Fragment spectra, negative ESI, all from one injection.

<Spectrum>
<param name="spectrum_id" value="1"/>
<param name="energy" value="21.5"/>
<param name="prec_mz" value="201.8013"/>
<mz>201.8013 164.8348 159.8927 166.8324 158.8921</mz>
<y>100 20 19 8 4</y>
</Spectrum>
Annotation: Likely inorganic or metal-containing ion. RT = 30.2 min

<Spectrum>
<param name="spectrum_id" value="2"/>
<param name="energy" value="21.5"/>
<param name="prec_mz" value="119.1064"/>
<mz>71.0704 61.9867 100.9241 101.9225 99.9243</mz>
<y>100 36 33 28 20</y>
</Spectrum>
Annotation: Likely inorganic or metal-containing ion. A better scan would help confirm this. The spectrum may be mixed. RT = 30.2 min

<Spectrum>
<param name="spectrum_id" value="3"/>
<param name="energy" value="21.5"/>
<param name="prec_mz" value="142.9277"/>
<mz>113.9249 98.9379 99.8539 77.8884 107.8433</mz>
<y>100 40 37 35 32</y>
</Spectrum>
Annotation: Likely inorganic or metal-containing ion. The spectrum may be mixed. RT = 30.2 min

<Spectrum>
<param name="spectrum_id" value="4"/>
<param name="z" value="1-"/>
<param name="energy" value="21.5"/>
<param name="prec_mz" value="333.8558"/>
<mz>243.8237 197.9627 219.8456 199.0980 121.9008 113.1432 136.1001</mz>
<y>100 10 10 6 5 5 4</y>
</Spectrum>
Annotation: Likely inorganic or metal-containing ion. A better scan would help confirm this. RT = 30.1 min

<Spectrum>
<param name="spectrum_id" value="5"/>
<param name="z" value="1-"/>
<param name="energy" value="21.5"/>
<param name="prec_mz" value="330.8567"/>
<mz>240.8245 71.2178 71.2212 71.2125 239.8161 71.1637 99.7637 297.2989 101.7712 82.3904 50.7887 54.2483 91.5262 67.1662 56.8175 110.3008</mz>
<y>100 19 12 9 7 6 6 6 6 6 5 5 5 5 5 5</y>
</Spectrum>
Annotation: Likely inorganic or metal-containing ion. A better scan would help confirm this. RT = 30.2 min

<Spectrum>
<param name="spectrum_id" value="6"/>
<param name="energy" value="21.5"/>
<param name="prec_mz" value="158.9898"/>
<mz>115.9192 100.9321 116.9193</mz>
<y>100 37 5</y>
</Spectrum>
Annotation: Likely inorganic or metal-containing ion. The spectrum may be mixed. RT = 30.1 min

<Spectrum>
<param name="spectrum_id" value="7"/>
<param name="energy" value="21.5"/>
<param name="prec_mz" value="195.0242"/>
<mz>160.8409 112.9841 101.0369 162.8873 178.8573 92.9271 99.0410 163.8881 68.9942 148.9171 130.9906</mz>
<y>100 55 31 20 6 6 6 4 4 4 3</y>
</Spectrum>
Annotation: Likely inorganic or metal-containing ion. The spectrum may be mixed. RT = 30.1 min

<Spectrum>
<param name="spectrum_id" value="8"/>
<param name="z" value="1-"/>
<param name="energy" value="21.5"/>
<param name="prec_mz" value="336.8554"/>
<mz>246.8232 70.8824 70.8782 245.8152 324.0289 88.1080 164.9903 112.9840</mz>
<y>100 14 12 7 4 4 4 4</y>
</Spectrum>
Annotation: Likely inorganic or metal-containing ion. RT = 30.2 min

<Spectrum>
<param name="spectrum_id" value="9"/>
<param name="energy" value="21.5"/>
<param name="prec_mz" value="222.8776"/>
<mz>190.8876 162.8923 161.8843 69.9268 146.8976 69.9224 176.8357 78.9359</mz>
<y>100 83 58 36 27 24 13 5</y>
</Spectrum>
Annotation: Likely inorganic or metal-containing ion. RT = 30.1 min

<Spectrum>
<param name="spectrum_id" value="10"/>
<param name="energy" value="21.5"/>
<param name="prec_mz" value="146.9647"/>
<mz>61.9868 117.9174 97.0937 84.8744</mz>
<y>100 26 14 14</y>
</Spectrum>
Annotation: Likely inorganic or metal-containing ion. RT = 30.2 min

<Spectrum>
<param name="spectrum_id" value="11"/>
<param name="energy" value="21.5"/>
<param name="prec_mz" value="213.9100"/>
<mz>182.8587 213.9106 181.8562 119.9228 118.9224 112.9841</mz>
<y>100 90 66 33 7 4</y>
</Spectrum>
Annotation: Likely inorganic or metal-containing ion. RT = 30.2 min

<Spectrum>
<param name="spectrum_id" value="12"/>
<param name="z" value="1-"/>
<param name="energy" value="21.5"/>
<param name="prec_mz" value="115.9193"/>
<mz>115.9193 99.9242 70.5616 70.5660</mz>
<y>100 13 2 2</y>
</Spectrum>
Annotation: Likely inorganic or metal-containing ion. A better scan would help confirm this. RT = 30.1 min

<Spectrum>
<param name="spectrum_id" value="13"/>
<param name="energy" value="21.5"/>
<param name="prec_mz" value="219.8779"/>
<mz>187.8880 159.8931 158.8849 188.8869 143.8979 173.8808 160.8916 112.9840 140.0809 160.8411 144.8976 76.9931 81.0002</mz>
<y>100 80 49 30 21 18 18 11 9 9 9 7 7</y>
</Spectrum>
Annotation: Likely inorganic or metal-containing ion. RT = 30.2 min

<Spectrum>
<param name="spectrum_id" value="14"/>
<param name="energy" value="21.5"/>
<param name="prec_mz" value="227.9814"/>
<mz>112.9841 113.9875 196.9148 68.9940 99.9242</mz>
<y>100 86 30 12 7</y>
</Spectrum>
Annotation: Likely inorganic or metal-containing ion. RT = 30.1 min

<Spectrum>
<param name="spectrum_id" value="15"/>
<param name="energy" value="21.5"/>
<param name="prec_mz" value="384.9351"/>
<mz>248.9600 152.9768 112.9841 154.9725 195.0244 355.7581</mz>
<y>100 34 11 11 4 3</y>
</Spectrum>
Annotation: Likely inorganic or metal-containing ion. RT = 30.2 min

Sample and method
Sample origin: Solanum lycopersicum
Acquired on: Thermo Q Exactive Plus Orbitrap
Study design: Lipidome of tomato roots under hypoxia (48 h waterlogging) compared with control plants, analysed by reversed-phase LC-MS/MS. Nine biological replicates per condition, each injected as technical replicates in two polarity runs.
Sample metadata: strain: Moneymaker; extract: isopropanol/chloroform/methanol lipid extraction; material: roots; method: C30 reversed phase, negative mode; treatment: control (no waterlogging)
Title: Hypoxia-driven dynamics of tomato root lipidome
